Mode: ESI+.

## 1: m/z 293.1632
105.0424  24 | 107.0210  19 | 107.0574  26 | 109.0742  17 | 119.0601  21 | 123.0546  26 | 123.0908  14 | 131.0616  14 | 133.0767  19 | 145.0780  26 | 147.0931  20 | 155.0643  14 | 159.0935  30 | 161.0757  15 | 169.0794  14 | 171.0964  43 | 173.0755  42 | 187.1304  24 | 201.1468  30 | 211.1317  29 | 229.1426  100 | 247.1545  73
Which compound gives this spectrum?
Fragments with one fitting formula: 119.0601 C7H7N2+. RT 3.6 min.

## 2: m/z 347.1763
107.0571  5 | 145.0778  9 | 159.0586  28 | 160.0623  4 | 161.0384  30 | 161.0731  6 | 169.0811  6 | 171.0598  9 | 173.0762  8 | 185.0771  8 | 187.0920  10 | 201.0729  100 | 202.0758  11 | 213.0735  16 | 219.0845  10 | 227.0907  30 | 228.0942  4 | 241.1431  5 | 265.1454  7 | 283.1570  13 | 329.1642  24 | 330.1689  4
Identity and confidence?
Tentative composition C22H23N2O2+. This ion alone may not settle the call. Much of the strong signal is not assigned to this ion. RT 3.5 min.

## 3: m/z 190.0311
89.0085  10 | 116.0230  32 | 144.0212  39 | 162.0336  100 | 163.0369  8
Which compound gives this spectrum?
Reads as calcium adduct ion (CaC6H13NOCl+). RT 1.4 min.

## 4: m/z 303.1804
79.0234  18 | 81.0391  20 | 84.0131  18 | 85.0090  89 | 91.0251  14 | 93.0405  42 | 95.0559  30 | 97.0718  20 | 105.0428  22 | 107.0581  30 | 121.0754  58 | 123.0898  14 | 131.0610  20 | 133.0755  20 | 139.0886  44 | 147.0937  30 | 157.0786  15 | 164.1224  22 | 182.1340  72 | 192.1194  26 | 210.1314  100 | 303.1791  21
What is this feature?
No annotation. RT 3.1 min.

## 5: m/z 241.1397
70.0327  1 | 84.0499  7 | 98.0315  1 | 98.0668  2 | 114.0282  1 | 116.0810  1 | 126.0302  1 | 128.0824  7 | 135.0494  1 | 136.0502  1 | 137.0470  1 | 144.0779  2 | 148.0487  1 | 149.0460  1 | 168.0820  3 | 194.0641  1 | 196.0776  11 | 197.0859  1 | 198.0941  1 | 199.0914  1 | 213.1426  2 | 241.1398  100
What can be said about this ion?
Fragments with one fitting formula: 136.0502 C6H6N3O+. RT 0.4 min.

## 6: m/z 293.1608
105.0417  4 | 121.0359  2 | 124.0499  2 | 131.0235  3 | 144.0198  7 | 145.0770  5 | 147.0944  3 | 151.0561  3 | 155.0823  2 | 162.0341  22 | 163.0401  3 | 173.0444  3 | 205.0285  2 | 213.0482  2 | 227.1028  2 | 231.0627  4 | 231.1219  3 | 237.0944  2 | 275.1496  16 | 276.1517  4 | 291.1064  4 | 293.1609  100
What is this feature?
Precursor loses H2O to 275.1496. RT 2.7 min.

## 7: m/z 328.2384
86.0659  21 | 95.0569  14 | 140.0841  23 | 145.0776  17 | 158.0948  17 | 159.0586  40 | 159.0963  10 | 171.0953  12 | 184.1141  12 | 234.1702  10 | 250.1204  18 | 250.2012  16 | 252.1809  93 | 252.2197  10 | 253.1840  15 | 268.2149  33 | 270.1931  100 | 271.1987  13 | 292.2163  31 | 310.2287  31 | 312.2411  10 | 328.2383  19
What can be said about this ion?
Precursor loses 2 H2O to 292.2163. RT 3.2 min.

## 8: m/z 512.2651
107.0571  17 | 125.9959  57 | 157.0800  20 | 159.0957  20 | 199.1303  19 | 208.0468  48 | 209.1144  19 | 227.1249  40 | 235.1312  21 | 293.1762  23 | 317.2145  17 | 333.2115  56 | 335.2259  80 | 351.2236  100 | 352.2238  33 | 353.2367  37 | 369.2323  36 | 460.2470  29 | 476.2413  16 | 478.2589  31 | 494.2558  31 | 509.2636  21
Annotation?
No confident match or formula. RT 3.4 min.

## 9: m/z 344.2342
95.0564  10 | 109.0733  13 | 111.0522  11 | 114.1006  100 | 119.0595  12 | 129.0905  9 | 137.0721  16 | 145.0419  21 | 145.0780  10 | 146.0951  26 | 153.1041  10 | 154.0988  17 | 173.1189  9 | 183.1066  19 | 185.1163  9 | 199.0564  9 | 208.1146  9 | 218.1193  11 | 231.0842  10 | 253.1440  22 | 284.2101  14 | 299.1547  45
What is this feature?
Fragments with one fitting formula: 129.0905 C7H13O2+. RT 3.7 min.

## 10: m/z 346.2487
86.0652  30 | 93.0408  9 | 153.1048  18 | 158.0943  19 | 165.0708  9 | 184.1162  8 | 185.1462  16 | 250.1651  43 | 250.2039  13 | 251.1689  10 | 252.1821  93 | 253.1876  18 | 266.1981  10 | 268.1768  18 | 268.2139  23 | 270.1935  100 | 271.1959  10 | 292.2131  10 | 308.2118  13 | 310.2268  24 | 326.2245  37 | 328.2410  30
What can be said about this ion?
Precursor loses 2 H2O to 310.2268. RT 2.9 min.

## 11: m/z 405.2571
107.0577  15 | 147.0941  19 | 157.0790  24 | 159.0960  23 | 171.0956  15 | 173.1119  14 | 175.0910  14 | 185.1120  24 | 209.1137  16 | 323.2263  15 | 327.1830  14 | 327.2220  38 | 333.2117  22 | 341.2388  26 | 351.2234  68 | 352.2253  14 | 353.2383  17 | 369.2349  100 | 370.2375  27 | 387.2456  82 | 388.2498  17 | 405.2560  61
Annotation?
Precursor loses H2O to 387.2456, 2 H2O to 369.2349. Formula candidates: C24H38O3P+ 0.15. RT 3.8 min.

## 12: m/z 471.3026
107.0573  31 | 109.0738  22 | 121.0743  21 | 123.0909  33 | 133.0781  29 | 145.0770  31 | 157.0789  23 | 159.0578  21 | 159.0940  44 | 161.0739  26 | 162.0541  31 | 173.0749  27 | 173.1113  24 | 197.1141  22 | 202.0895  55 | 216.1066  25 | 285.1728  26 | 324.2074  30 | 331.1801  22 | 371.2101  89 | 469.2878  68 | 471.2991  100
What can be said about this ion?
No annotation. RT 3.8 min.

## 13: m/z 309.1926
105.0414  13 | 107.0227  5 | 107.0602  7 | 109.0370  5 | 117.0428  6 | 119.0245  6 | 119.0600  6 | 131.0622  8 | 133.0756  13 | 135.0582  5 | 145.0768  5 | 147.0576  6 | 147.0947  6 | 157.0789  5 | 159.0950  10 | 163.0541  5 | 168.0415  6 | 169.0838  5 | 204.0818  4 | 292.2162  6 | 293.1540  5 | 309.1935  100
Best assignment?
Fragments with one fitting formula: 133.0756 C8H9N2+, 119.0600 C7H7N2+, 107.0602 C6H7N2+. RT 3.4 min.

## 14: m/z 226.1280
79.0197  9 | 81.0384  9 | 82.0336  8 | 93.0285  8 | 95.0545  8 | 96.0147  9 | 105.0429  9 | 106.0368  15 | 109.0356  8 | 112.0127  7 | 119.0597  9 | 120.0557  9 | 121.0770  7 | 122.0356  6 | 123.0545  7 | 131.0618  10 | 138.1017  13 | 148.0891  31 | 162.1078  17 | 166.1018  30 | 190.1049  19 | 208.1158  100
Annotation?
Precursor loses H2O to 208.1158. Fragments with one fitting formula: 120.0557 C6H6N3+. RT 2.9 min.

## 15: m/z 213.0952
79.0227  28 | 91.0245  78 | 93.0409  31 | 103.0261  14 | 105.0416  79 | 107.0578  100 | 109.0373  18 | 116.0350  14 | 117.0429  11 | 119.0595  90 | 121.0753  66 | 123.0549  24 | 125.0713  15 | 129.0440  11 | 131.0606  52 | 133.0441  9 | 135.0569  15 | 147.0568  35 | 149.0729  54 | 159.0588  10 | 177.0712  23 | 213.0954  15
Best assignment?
Unassigned. RT 2.3 min.

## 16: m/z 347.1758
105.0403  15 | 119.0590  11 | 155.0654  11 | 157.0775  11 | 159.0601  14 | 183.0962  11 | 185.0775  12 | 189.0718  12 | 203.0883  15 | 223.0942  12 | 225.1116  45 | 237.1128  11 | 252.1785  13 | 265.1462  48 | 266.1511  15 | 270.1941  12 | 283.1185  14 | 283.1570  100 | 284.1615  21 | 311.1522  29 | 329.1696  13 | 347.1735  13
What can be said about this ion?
Tentative composition C22H23N2O2+. This ion alone may not settle the call. RT 3.2 min.

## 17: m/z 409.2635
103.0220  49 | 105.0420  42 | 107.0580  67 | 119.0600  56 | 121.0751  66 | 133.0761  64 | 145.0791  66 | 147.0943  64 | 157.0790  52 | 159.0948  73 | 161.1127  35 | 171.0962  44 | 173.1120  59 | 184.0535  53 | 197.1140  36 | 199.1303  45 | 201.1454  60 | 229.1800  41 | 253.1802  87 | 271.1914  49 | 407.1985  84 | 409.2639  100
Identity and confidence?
Fragments with one fitting formula: 133.0761 C8H9N2+, 119.0600 C7H7N2+. RT 3.6 min.

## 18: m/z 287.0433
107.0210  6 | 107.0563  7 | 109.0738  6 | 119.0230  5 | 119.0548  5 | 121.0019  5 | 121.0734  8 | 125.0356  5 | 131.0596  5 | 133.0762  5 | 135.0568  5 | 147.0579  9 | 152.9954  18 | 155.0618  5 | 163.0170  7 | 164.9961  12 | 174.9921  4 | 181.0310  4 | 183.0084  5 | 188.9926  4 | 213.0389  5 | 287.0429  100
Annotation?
Fragments with one fitting formula: 133.0762 C8H9N2+. RT 3.1 min.

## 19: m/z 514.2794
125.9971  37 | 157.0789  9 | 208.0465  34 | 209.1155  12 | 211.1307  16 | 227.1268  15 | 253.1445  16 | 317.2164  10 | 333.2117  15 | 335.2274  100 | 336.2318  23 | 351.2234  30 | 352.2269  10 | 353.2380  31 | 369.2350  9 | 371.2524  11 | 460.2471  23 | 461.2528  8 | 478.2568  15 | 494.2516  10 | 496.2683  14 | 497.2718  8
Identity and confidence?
Precursor loses H2O to 496.2683, 2 H2O to 478.2568, 3 H2O to 460.2471. RT 3.4 min.

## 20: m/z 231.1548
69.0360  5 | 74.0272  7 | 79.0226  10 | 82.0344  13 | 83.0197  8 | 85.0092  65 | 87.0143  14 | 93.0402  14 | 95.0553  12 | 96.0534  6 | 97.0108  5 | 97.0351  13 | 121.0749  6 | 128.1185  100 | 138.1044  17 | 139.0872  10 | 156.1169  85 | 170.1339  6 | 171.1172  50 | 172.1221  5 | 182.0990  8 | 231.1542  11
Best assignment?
Fragments with one fitting formula: 128.1185 C6H14N3+. RT 3.3 min.

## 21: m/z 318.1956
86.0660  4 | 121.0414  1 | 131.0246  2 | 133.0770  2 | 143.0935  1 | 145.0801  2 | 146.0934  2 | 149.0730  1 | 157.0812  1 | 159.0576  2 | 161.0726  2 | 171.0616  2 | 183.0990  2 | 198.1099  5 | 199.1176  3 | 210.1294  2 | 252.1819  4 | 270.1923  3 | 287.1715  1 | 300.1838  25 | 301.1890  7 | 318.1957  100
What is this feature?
Precursor loses H2O to 300.1838, CH4S to 270.1923. RT 3.0 min.

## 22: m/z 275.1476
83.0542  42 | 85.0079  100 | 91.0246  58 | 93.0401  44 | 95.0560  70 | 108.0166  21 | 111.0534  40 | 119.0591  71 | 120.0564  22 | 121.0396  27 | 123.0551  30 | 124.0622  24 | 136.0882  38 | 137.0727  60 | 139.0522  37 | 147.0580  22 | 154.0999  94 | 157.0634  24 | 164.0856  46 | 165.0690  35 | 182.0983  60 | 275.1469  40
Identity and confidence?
Fragments with one fitting formula: 123.0551 C6H7N2O+. RT 2.7 min.

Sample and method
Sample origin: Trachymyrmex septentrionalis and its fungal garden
Instrument: impact HD
Sample: chamber: top; material: fungus garden; extract: dichloromethane:methanol 2:1; latitude and longitude as deposited: 39.72 N, 74.69 W
Project: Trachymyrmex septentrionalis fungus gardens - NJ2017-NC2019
